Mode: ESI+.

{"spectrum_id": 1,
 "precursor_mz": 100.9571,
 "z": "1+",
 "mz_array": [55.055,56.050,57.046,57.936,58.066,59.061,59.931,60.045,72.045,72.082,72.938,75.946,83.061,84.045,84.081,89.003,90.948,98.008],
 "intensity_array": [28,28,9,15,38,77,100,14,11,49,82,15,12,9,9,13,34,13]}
No confident match or formula. Observed at 147 s.

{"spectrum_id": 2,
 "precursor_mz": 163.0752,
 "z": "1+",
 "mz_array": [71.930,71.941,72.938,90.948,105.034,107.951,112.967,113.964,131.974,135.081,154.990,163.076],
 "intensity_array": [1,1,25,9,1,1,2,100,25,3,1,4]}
The ion is C10H11O2+. Some main peaks are unassigned, so the spectrum may be mixed. Observed at 148 s.

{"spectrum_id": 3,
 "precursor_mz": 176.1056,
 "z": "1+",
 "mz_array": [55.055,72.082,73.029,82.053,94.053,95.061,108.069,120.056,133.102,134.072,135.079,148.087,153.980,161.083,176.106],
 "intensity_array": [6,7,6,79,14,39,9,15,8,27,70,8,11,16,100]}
Small ions: 73.029 C3H5O2+, 72.082 C4H10N+, 55.055 C4H7+. Observed at 150 s.

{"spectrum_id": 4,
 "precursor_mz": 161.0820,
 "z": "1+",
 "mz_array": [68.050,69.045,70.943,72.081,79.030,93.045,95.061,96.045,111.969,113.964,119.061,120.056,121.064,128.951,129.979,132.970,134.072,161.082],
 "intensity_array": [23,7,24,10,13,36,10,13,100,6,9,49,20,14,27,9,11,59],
 "assignment": ["C4H6N+ (C4H3N3 lost)","C3H5N2+ (C5H4N2 lost)","","","C4H3N2+ (C4H6N2 lost)","C5H5N2+ (C3H4N2 lost)","C5H7N2+ (C3H2N2 lost)","","","","C7H7N2+ (CH2N2 lost)","C6H6N3+ (C2H3N lost)","","","","","C7H8N3+ (HCN lost)","C8H9N4+ (precursor)"]}
The ion is C8H9N4+. This scan alone may not settle the call. Observed at 150 s.

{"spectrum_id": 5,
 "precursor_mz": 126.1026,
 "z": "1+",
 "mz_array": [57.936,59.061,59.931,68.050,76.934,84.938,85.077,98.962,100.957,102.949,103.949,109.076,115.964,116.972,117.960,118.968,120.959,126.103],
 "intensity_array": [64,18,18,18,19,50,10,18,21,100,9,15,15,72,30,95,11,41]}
Ion C6H12N3+, likely [M+H]+ of C6H11N3; structure open. Some main peaks are unassigned, so the spectrum may be mixed. Observed at 151 s.

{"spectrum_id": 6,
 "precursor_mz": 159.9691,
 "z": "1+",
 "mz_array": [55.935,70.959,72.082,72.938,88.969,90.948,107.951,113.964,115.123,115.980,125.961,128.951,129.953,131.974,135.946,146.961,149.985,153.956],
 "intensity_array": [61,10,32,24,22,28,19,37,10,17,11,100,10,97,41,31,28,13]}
Reads as inorganic or metal-containing ion. Observed at 153 s.

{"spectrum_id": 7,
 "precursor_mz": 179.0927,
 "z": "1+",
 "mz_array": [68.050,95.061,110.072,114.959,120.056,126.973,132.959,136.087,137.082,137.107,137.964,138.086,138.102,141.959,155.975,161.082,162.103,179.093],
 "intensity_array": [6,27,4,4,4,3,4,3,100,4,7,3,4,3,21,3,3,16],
 "assignment": ["C4H6N+","C5H7N2+ (C3H4N2O lost)","","","C6H6N3+ (C2H5NO lost)","","","","C6H9N4+ (C2H2O lost)","","","","","","","","","C8H11N4O+ (precursor)"]}
Ion C8H11N4O+, likely [M+H]+ of C8H10N4O; structure open. Observed at 153 s.

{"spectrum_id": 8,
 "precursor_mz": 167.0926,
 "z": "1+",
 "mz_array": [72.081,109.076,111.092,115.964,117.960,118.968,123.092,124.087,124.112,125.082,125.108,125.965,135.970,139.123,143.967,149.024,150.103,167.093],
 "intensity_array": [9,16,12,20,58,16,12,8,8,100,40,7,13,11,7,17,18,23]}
Tentative composition C7H11N4O+. This scan alone may not settle the call. Observed at 153 s.

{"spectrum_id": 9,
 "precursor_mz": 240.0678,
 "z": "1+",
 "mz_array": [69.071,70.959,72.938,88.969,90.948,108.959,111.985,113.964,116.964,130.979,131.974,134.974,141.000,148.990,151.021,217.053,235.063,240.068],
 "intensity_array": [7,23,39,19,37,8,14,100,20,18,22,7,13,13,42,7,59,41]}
Probably not a sample metabolite as such: iron adduct ion, FeC10H18NO2+. Observed at 153 s.

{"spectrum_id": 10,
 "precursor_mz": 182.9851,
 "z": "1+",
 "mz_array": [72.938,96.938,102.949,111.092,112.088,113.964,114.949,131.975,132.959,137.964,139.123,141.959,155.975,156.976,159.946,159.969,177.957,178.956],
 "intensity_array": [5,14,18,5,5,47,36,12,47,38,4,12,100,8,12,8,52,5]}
Reads as inorganic or metal-containing ion. Observed at 154 s.

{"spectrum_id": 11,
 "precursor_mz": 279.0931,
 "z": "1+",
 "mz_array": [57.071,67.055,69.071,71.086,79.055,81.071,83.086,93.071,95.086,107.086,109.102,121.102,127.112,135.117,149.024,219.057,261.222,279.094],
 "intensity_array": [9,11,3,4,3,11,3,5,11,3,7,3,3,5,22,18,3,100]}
Tentative composition C18H16OP+. Observed at 155 s.

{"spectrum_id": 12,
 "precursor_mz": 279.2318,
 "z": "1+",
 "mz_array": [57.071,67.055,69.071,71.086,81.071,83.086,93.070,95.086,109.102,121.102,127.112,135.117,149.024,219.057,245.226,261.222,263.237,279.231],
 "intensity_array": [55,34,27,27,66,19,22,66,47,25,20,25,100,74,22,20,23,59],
 "assignment": ["C4H9+","C5H7+","C5H9+","C5H11+","C6H9+","C6H11+","C7H9+","C7H11+","C8H13+","C9H13+","C8H15O+","C10H15+","","","","C18H29O+ (H2O lost)","","C18H31O2+ (precursor)"]}
The ion is C18H31O2+. Observed at 155 s.

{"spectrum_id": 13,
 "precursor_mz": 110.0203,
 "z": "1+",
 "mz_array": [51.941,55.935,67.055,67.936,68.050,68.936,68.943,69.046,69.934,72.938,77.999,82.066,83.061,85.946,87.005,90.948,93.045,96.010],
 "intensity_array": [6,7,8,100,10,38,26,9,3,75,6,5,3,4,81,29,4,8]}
No confident match or formula. Observed at 156 s.

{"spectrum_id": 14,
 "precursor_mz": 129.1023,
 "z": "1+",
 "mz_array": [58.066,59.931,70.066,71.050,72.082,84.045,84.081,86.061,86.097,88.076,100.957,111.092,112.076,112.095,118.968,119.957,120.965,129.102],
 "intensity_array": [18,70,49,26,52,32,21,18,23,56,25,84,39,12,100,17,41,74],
 "assignment": ["C3H8N+ (C3H5NO lost)","","C4H8N+ (C2H5NO lost)","C4H7O+ (C2H6N2 lost)","C4H10N+ (C2H3NO lost)","C4H6NO+ (C2H7N lost)","C5H10N+ (CH3NO lost)","C4H8NO+ (C2H5N lost)","C5H12N+ (HNCO lost)","C4H10NO+ (C2H3N lost)","","C6H11N2+ (H2O lost)","C6H10NO+ (NH3 lost)","","","","","C6H13N2O+ (precursor)"]}
The ion is C6H13N2O+. Observed at 156 s.

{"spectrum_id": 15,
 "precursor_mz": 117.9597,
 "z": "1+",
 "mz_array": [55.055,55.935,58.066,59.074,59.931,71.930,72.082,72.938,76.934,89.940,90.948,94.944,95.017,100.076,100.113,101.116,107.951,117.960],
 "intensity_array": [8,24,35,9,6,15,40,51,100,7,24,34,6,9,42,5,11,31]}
Reads as inorganic or metal-containing ion. Observed at 157 s.

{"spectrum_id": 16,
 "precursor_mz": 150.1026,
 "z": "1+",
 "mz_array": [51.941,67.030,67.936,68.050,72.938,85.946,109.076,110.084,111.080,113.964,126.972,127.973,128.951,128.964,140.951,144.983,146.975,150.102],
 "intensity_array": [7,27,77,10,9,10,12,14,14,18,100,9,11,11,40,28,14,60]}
Tentative composition C8H12N3+. This spectrum alone may not be enough to confirm it. Some main peaks are unassigned, so the spectrum may be mixed. Observed at 157 s.

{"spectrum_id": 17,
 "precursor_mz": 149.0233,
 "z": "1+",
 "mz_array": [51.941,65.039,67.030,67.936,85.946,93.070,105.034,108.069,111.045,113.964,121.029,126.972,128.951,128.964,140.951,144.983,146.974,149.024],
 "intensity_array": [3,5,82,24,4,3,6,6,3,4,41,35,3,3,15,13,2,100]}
Mass differences fit CO to 121.029. Small ions: 67.030 C3H3N2+, 65.039 C5H5+. Observed at 158 s.

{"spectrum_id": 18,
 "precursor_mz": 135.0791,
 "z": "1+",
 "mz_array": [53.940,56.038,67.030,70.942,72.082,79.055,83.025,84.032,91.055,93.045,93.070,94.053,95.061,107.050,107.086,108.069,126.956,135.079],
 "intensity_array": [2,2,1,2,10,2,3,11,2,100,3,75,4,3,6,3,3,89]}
Tentative composition C9H11O+. This spectrum alone may not be enough to confirm it. Some main peaks are unassigned, so the spectrum may be mixed. Observed at 159 s.

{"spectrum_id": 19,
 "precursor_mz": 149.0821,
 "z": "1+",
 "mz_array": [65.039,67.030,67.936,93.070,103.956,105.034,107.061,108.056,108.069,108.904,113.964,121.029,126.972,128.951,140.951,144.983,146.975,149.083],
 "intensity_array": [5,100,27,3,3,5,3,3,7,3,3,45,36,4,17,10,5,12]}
Tentative composition C7H9N4+. This scan alone may not settle the call. Observed at 159 s.

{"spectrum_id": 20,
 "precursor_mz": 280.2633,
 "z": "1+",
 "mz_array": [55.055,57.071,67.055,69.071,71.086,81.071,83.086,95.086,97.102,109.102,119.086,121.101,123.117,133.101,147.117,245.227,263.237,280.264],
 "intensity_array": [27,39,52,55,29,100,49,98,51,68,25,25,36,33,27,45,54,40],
 "assignment": ["C4H7+","C4H9+","C5H7+","C5H9+","C5H11+","C6H9+","C6H11+","C7H11+","C7H13+","C8H13+","C9H11+","C9H13+","C9H15+","C10H13+","C11H15+","C18H29+ (H2O + NH3 lost)","C18H31O+ (NH3 lost)","C18H34NO+ (precursor)"]}
Tentatively the lipid FA 18:2 amide (C18H33NO, [M+H]+). Observed at 159 s.

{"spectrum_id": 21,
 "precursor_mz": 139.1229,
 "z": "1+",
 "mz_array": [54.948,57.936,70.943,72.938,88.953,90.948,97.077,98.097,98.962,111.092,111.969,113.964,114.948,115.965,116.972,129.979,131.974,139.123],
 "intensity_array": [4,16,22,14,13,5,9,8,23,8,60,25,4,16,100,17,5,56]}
The ion is C8H15N2+. Another ion of the same compound would help confirm this. Some main peaks are unassigned, so the spectrum may be mixed. Observed at 159 s.

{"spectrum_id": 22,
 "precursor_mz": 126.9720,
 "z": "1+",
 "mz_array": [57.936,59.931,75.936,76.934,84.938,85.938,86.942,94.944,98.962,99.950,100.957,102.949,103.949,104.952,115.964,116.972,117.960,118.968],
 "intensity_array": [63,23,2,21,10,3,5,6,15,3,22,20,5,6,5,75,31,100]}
Reads as inorganic or metal-containing ion. Observed at 159 s.

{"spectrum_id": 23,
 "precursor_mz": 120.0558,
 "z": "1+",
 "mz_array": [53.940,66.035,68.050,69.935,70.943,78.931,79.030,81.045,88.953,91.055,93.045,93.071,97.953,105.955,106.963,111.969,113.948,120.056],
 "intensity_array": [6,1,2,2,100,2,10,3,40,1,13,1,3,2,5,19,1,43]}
Ion C6H6N3+, likely [M+H]+ of C6H5N3; structure open. Some main peaks are unassigned, so the spectrum may be mixed. Observed at 160 s.

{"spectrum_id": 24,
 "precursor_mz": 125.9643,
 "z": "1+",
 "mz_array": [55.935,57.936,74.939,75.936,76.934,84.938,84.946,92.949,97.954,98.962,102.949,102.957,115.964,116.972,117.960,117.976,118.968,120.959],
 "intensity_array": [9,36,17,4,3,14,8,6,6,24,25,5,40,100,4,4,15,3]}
Reads as inorganic or metal-containing ion. Observed at 161 s.

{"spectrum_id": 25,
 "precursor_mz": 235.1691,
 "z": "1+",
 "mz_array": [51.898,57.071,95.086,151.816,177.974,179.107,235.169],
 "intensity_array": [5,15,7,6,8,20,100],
 "assignment": ["","C4H9+","C7H11+","","","C11H15O2+ (C4H8 lost)","C15H23O2+ (precursor)"]}
Tentatively 3,5-Ditert-butyl-4-hydroxybenzaldehyde, CC(C)(C)c1cc(C=O)cc(C(C)(C)C)c1O or a related isomer (C15H22O2, [M+H]+). Observed at 162 s.
Ranked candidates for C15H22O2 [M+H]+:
  3,5-Ditert-butyl-4-hydroxybenzaldehyde, CC(C)(C)c1cc(C=O)cc(C(C)(C)C)c1O, p=0.41
  3,5-Di-tert-butylsalicylaldehyde, CC(C)(C)c1cc(C=O)c(O)c(C(C)(C)C)c1, p=0.06
  something else, p=0.53

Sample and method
MS platform: Q Exactive
This injection: run type: blank
Study: samples run for paper
